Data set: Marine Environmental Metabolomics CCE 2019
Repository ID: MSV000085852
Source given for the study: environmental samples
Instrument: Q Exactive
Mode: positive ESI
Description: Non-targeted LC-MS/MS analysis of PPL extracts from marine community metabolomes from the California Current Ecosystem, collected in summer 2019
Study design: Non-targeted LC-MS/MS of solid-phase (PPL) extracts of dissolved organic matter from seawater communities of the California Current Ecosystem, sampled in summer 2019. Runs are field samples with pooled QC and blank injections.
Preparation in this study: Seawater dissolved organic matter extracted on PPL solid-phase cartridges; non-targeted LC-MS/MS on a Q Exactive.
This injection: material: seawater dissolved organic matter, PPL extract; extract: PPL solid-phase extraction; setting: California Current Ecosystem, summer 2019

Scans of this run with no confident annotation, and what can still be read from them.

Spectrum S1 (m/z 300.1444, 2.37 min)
strong (>30%): 80.050 [C5H6N+] 89.060 [C4H9O2+] 98.061 [C5H8NO+] 133.086 158.081 [C7H12NO3+] 187.108 228.123 [C11H18NO4+ (C3H4O2 lost)] 283.176 300.144 [C14H22NO6+ precursor]
medium (5-30%): 83.050 [C5H7O+] 86.097 [C5H12N+] 110.060 [C6H8NO+] 111.045 [C6H7O2+] 116.071 [C5H10NO2+] 129.055 [C6H9O3+] 140.071 [C7H10NO2+] 160.076 [C10H10NO+] 177.112 [C8H17O4+] 178.086 [C10H12NO2+] 182.081 [C9H12NO3+] 192.102 [C11H14NO2+] 196.097 [C10H14NO3+] 210.113 [C11H16NO3+ (C3H6O3 lost)] 236.091 240.160 268.118 282.098 282.135 [C14H20NO5+ (H2O lost)]
What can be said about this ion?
Ion formula C14H22NO6+; adduct and structure open. This scan alone may not settle the call.

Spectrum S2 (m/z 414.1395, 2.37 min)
strong (>30%): 315.087 [C17H15O6+ (CH9NO4 lost)] 333.098 [C17H17O7+ (CH7NO3 lost)] 351.109 [C17H19O8+ (CH5NO2 lost)] 361.092 [C18H17O8+ (2 H2O + NH3 lost)] 361.129 379.103 [C18H19O9+ (H2O + NH3 lost)] 379.142 397.111
medium (5-30%): 101.060 [C5H9O2+] 213.092 [C14H13O2+] 227.107 [C15H15O2+] 229.087 [C14H13O3+] 241.086 243.102 [C15H15O3+] 259.098 [C15H15O4+] 269.081 [C16H13O4+] 271.098 [C16H15O4+] 287.092 [C16H15O5+] 297.113 305.103 [C16H17O6+] 315.124 329.134 332.116 333.134 343.081 343.118 396.128 414.142 [C18H24NO10+ precursor]
Best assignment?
Ion C18H24NO10+, likely [M+NH4]+ of C18H20O10; structure open.

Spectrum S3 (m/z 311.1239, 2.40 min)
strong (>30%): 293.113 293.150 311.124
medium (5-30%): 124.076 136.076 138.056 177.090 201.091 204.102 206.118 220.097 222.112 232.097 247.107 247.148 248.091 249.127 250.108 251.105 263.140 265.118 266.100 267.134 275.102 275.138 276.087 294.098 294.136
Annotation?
Ion C14H19N2O6+, likely [M+H]+ of C14H18N2O6; structure open.

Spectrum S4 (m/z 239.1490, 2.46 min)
strong (>30%): 89.060 [C4H9O2+] 133.086
medium (5-30%): 126.092 221.094 221.131
weak (<5%): 105.070 107.071 107.086 114.067 124.076 147.081 151.077 151.097 153.066 171.113 175.075 177.114 179.084 179.105 193.086 193.100 193.136 194.082 194.117 195.125 203.122 222.076 222.112
Which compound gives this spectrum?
Ion C10H23O6+, likely [M+H]+ of C10H22O6; structure open. This scan alone may not settle the call.
Structure candidates for C10H22O6 [M+H]+, most likely first: pentaethylene glycol, OCCOCCOCCOCCOCCO, p=30%; something else, p=70%

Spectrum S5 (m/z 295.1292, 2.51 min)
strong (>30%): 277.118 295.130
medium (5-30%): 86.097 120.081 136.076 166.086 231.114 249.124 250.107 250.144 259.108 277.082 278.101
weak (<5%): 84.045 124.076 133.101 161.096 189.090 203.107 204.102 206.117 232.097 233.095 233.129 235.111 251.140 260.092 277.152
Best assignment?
Ion formula C14H19N2O5+; adduct and structure open.

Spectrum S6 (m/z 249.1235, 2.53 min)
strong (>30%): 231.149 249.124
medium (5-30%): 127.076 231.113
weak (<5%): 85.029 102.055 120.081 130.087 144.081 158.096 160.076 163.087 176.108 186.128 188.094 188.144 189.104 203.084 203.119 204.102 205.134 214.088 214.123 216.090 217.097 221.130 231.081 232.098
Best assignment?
Ion formula C13H17N2O3+; adduct and structure open.

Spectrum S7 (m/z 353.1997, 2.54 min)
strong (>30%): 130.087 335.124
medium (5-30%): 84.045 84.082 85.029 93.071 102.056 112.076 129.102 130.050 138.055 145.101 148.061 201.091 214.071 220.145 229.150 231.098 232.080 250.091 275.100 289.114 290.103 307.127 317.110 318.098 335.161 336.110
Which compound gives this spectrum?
Low-mass fragments fit 138.055 C7H8NO2+, 130.087 C6H12NO2+, 130.050 C5H8NO3+, 129.102 C6H13N2O+, 112.076 C6H10NO+, 102.056 C4H8NO2+, 93.071 C7H9+, 85.029 C4H5O2+, 84.082 C5H10N+, 84.045 C4H6NO+. Formula: undetermined. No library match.

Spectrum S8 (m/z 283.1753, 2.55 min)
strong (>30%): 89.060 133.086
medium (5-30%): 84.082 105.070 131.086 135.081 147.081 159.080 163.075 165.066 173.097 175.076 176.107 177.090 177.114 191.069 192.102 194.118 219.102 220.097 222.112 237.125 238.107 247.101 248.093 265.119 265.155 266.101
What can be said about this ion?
Low-mass fragments fit 89.060 C4H9O2+, 84.082 C5H10N+. Ranked ion formulas (unconfirmed): C12H27O7+ 0.25. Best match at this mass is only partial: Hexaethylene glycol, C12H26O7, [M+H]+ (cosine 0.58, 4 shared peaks).

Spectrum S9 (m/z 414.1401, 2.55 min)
strong (>30%): 287.092 [C16H15O5+] 315.087 [C17H15O6+ (CH9NO4 lost)] 315.124 333.097 [C17H17O7+ (CH7NO3 lost)] 351.109 [C17H19O8+ (CH5NO2 lost)] 361.092 [C18H17O8+ (2 H2O + NH3 lost)] 361.129 379.103 [C18H19O9+ (H2O + NH3 lost)] 379.141 397.110
medium (5-30%): 201.091 [C13H13O2+] 213.091 215.107 [C14H15O2+] 241.085 243.101 245.080 259.098 [C15H15O4+] 269.117 [C17H17O3+] 271.098 [C16H15O4+] 289.109 [C16H17O5+] 297.114 305.104 [C16H17O6+] 333.134 343.081 343.118 378.121 [C18H20NO8+ (2 H2O lost)] 396.125 414.137 [C18H24NO10+ precursor]
Annotation?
Ion C18H24NO10+, likely [M+NH4]+ of C18H20O10; structure open.

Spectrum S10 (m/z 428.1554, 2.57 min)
strong (>30%): 301.107 [C17H17O5+] 329.102 [C18H17O6+ (CH9NO4 lost)] 347.113 [C18H19O7+ (CH7NO3 lost)] 365.125 [C18H21O8+ (CH5NO2 lost)] 375.108 [C19H19O8+ (2 H2O + NH3 lost)] 393.120 [C19H21O9+ (H2O + NH3 lost)] 411.133 428.153 [C19H26NO10+ precursor]
medium (5-30%): 213.091 [C14H13O2+] 215.107 [C14H15O2+] 231.102 [C14H15O3+] 239.108 [C16H15O2+] 255.102 [C16H15O3+] 257.116 259.097 [C15H15O4+] 273.113 [C16H17O4+] 283.097 [C17H15O4+] 285.112 [C17H17O4+] 287.092 [C16H15O5+] 311.092 [C18H15O5+] 319.119 [C17H19O6+] 329.139 347.076 357.097 [C19H17O7+ (H9NO3 lost)] 364.102 375.146 393.081 410.152
Identity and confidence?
Ion C19H26NO10+, likely [M+NH4]+ of C19H22O10; structure open.

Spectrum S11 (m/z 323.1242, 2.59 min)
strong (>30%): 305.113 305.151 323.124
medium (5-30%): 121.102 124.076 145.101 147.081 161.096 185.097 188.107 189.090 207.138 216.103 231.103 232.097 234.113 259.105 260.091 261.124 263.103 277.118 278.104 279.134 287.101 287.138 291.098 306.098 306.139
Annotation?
Ion C15H19N2O6+, likely [M+H]+ of C15H18N2O6; structure open.

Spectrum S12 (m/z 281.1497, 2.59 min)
strong (>30%): 281.151 [C14H21N2O4+ precursor]
medium (5-30%): 245.129 [C14H17N2O2+ (2 H2O lost)] 263.103 263.139 [C14H19N2O3+ (H2O lost)]
weak (<5%): 120.081 [C8H10N+] 124.076 [C7H10NO+] 147.081 [C10H11O+] 147.092 [C9H11N2+] 166.086 [C9H12NO2+] 175.074 189.090 190.087 [C11H12NO2+ (C3H9NO2 lost)] 192.102 [C11H14NO2+ (C3H7NO2 lost)] 193.100 218.081 [C12H12NO3+ (C2H9NO lost)] 218.118 [C13H16NO2+ (CH5NO2 lost)] 219.114 [C12H15N2O2+ (C2H6O2 lost)] 219.150 [C13H19N2O+ (CH2O3 lost)] 221.092 [C11H13N2O3+ (C3H8O lost)] 235.108 [C12H15N2O3+ (C2H6O lost)] 235.147 236.092 [C12H14NO4+ (C2H7N lost)] 236.127 237.124 [C12H17N2O3+ (C2H4O lost)] 246.112 263.067 264.088 264.121
What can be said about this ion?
Ion formula C14H21N2O4+; adduct and structure open. This scan alone may not settle the call.

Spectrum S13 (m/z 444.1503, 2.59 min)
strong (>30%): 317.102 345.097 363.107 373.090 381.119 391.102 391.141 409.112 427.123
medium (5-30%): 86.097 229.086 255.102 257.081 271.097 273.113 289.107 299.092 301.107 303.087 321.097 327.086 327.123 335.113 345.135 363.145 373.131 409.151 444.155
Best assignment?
Ion C19H26NO11+, likely [M+NH4]+ of C19H22O11; structure open.

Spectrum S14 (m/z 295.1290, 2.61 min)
strong (>30%): 86.097 [C5H12N+] 277.119 [C14H17N2O4+ (H2O lost)] 295.130 [C14H19N2O5+ precursor]
medium (5-30%): 120.081 [C8H10N+] 124.076 [C7H10NO+] 136.076 [C8H10NO+] 161.096 166.086 [C9H12NO2+] 189.090 206.118 [C12H16NO2+ (C2H3NO3 lost)] 231.113 [C13H15N2O2+ (CH2O2 + H2O lost)] 232.097 [C13H14NO3+ (CH5NO2 lost)] 233.094 233.129 [C13H17N2O2+ (CH2O3 lost)] 249.124 [C13H17N2O3+ (CH2O2 lost)] 250.107 250.144 259.107 260.093 [C14H14NO4+ (H2O + NH3 lost)] 277.083 277.155 278.104 [C14H16NO5+ (NH3 lost)] 278.140
weak (<5%): 147.081 [C10H11O+] 175.075 182.081 [C9H12NO3+] 234.112 [C13H16NO3+ (CH3NO2 lost)] 235.108 [C12H15N2O3+ (C2H4O2 lost)]
Best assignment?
Ion C14H19N2O5+, likely [M+H]+ of C14H18N2O5; structure open.

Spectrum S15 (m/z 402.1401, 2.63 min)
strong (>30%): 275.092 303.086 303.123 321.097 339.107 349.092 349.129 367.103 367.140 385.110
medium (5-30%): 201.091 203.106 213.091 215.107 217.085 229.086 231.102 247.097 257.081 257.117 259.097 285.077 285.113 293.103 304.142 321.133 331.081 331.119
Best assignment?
Ion C17H24NO10+, likely [M+NH4]+ of C17H20O10; structure open.

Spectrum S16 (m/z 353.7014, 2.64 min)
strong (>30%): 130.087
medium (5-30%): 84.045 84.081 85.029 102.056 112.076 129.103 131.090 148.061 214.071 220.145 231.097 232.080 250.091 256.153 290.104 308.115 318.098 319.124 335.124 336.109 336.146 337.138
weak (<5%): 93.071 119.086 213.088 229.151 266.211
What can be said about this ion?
Low-mass fragments fit 130.087 C6H12NO2+, 129.103 C6H13N2O+, 112.076 C6H10NO+, 102.056 C4H8NO2+, 85.029 C4H5O2+, 84.081 C5H10N+, 84.045 C4H6NO+. Formula: undetermined. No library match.

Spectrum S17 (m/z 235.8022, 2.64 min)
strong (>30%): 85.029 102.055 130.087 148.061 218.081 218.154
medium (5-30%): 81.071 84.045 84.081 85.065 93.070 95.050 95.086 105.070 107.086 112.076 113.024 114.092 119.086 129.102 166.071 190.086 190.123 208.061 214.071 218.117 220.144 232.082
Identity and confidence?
Formula: undetermined. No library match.

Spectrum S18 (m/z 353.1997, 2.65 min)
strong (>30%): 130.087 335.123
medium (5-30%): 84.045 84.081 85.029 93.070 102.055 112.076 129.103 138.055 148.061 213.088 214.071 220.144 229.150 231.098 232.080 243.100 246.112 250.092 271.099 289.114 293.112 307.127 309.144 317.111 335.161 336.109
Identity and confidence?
Ion formula probably C15H30NO8+. The selected precursor is its M+1 isotope peak.

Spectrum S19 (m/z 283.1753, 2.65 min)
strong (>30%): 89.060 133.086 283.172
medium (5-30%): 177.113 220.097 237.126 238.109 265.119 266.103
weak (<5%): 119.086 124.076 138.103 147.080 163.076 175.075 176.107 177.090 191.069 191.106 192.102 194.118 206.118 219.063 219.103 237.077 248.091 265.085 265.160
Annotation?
Low-mass fragments fit 89.060 C4H9O2+. Ranked ion formulas (unconfirmed): C12H27O7+ 0.42. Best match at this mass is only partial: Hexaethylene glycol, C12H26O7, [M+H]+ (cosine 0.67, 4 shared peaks).
